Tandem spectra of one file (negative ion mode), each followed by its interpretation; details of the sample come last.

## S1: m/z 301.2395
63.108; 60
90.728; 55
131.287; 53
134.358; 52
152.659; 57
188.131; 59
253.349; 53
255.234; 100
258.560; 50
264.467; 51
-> Tentative composition C17H33O4-. A better scan would help confirm this. Some main peaks are unassigned, so the spectrum may be mixed. tR 548 s. Energy setting: 24.

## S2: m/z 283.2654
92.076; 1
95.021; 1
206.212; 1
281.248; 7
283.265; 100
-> Ion C18H35O2-, likely [M-H]- of C18H36O2; structure open. tR 550 s. Energy setting: 24.

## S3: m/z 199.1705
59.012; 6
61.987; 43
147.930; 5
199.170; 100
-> Reads as inorganic or metal-containing ion. A better scan would help confirm this. tR 552 s. Energy setting: 24.

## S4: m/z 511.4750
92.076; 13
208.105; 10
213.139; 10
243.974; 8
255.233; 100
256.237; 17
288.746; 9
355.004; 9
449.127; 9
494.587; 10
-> The ion is C32H63O4-. A better scan would help confirm this. tR 548 s. Energy setting: 24.
Assigned peaks: 255.233 C16H31O2-

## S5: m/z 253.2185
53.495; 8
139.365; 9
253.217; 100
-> Tentative composition C16H29O2-. A better scan would help confirm this. tR 549 s. Energy setting: 24.

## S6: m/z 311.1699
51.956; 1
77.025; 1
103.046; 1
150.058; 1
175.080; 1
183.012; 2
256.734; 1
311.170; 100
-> [M-H]- of C17H28O3S; a weak lead is C11-LAS, CCCCCCC(CCCC)c1ccc(S(=O)(=O)O)cc1 or something close to it. tR 549 s. Energy setting: 24.

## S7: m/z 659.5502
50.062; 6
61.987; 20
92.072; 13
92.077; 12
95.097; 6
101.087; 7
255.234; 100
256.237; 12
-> Formula candidates: C38H75O8-, score 0.43. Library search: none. tR 548 s. Energy setting: 24.

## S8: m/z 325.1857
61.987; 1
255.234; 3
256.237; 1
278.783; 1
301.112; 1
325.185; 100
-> The ion is C18H29O3S-. A better scan would help confirm this. tR 552 s. Energy setting: 24.

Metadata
Sample origin: Homo sapiens
Instrument: Thermo Q Exactive Orbitrap
Study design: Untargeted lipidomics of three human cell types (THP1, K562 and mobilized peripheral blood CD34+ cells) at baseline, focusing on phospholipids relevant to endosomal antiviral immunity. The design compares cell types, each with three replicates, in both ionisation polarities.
Preparation in this study: Cells extracted with cold methanol (2e6 cells/mL), 30 min at -20C, clarified by centrifugation. Reversed-phase UPLC HSS T3, Q Exactive Orbitrap, top10 DDA, positive and negative modes; LipidSearch.
Material: cultured cells
Strain: mobilized peripheral blood CD34+ cells
Sample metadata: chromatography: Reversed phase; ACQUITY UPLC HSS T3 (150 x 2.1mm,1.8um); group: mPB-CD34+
Dataset: IFN-inducible phospholipid levels govern endosomal antiviral immunity
